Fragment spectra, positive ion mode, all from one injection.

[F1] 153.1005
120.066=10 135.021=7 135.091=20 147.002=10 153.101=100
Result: Tentative composition C8H13N2O+. This scan alone may not settle the call. RT = 1.4 min

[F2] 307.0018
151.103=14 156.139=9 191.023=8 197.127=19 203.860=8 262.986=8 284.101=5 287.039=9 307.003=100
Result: Ion formula C10H9ClN4NaO2S+; adduct and structure open. Another ion of the same compound would help confirm this. RT = 2.8 min

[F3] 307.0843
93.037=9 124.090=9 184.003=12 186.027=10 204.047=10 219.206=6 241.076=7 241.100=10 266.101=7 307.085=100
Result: Ion formula C13H15N4O3S+; adduct and structure open. This scan alone may not settle the call. RT = 2.4 min

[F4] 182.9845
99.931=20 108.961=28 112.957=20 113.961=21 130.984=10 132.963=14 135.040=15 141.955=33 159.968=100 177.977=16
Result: Likely inorganic or metal-containing ion. This scan alone may not settle the call. Estimated probability 0.78. RT = 1.0 min

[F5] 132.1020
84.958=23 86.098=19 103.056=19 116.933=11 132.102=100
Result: Ion C6H14NO2+, likely [M+H]+ of C6H13NO2; structure open. RT = 0.9 min

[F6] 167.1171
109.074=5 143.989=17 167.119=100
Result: Tentative composition C9H15N2O+. This scan alone may not settle the call. RT = 0.9 min

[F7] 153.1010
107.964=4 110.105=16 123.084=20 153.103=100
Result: Tentative composition C8H13N2O+. RT = 2.0 min

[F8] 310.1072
183.059=5 210.057=4[C13H8NO2+] 211.043=4 238.031=5 238.085=23[C15H12NO2+ (C3H4O2 lost)] 239.084=6 282.078=38[C16H12NO4+ (C2H4 lost)] 283.082=12 308.087=5 310.106=100[precursor]
Result: Tentative composition C18H16NO4+. Estimated probability 0.58. RT = 2.5 min

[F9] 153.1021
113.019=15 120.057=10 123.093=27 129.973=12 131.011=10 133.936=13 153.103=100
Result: Tentative composition C8H13N2O+. This scan alone may not settle the call. RT = 2.6 min

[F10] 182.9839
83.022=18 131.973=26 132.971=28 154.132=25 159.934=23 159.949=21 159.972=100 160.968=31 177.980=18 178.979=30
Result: Likely inorganic or metal-containing ion. This scan alone may not settle the call. Estimated probability 0.78. RT = 1.7 min

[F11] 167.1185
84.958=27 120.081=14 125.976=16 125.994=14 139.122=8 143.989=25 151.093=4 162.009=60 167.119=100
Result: Tentative composition C9H15N2O+. This scan alone may not settle the call. RT = 2.0 min

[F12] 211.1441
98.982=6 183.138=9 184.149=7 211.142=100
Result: Tentative composition C11H19N2O2+. RT = 0.8 min

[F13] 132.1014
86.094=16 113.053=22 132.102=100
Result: Ion formula C6H14NO2+; adduct and structure open. This scan alone may not settle the call. RT = 1.9 min

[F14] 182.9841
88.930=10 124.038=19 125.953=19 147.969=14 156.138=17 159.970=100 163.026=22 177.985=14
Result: Likely inorganic or metal-containing ion. This scan alone may not settle the call. Estimated probability 0.75. RT = 2.4 min

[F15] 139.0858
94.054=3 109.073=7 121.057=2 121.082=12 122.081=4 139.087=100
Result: Ion formula C7H11N2O+; adduct and structure open. This scan alone may not settle the call. RT = 2.0 min

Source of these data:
Acquired on: maXis
Preparation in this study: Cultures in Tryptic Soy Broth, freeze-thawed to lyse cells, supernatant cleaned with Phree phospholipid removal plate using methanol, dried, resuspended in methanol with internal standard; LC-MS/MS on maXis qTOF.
Sample metadata: run type: pooled QC
Dataset: Staphylococcus healthy skin isolates
MassIVE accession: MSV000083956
